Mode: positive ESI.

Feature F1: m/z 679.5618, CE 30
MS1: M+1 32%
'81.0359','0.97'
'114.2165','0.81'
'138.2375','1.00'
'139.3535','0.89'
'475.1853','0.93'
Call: Best ion formula, uncertain: C40H75N2O6+. A better scan would help confirm this. Some main peaks are unassigned, so the spectrum may be mixed. Observed at 5.9 min.

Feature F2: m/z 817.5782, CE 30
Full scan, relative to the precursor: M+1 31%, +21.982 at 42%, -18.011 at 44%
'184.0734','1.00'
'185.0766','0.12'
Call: Likely the lipid PC 36:3;O2 (C44H82NO10P, [M+H]+). The selected precursor is its M+1 isotope peak. Observed at 5.9 min.

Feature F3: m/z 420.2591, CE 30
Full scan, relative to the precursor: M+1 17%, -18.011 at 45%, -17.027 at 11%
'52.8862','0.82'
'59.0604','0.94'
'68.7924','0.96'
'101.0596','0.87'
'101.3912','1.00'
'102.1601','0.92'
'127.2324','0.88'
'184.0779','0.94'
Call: Best ion formula, uncertain: C20H38NO8+. A better scan would help confirm this. Some main peaks are unassigned, so the spectrum may be mixed. Observed at 5.9 min.

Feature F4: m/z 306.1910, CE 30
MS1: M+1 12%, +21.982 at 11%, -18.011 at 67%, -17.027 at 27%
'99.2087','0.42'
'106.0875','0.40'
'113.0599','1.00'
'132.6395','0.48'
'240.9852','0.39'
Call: Ion formula C14H28NO6+; adduct and structure open. Observed at 5.9 min.

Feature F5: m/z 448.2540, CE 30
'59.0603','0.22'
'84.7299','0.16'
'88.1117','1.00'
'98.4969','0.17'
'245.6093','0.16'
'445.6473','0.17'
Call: Best ion formula, uncertain: C21H38NO9+. A better scan would help confirm this. The spectrum may be mixed. Observed at 5.9 min.
Peak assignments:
  88.1117 C5H14N+

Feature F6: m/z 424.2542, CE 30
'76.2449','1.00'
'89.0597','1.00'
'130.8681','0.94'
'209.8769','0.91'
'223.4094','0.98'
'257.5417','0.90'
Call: Best ion formula, uncertain: C19H38NO9+. Another ion of the same compound would help confirm this. Some main peaks are unassigned, so the spectrum may be mixed. The spectrum may be mixed. Observed at 5.9 min.

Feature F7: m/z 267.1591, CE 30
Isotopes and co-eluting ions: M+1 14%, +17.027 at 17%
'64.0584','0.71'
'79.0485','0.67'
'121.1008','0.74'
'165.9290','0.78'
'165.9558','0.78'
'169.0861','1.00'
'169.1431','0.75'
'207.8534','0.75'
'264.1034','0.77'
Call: Best ion formula, uncertain: C15H23O4+. Some main peaks are unassigned, so the spectrum may be mixed. Observed at 5.9 min.

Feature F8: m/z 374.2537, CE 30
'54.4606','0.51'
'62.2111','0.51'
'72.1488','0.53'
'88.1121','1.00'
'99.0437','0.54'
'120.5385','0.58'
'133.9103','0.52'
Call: Best ion formula, uncertain: C19H36NO6+. Some main peaks are unassigned, so the spectrum may be mixed. The spectrum may be mixed. Observed at 5.9 min.

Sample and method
Species: Caenorhabditis elegans
Instrument: Thermo Orbitrap ID-X Tribrid
Sample metadata: medium: NGM plates with OP50, 51 mM NaCl; time: day 1 adult; genotype: wild type; method: positive mode lipidomics, C18; material: whole worms (day 1 adults); sample source: C.Elegans tissue
Data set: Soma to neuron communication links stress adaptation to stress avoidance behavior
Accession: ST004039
